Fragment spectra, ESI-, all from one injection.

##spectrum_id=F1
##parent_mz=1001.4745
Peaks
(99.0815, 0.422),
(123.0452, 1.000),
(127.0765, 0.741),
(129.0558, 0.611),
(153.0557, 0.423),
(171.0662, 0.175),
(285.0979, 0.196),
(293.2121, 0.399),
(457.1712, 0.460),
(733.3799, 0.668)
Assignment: By mass alone: 153.0557 C8H9O3-, 129.0558 C6H9O3-, 127.0765 C7H11O2-, 123.0452 C7H7O2-, 99.0815 C6H11O-. Energy setting: 27.5.

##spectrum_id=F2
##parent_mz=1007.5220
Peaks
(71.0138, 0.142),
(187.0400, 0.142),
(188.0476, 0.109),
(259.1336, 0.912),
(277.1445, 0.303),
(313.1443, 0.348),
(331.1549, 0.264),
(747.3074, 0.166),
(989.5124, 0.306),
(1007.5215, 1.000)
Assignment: Precursor loses H2O to 989.5124. By mass alone: 71.0138 C3H3O2-. Energy setting: 27.5.

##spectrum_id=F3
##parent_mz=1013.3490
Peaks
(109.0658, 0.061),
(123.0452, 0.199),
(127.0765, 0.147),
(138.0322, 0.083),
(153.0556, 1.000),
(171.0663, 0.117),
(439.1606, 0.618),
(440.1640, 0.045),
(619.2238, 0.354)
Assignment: By mass alone: 127.0765 C7H11O2-, 123.0452 C7H7O2-, 109.0658 C7H9O-. Energy setting: 27.5.

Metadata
Species named by the depositors: Bletilla striata
Mass spectrometer: Q Exactive
Title: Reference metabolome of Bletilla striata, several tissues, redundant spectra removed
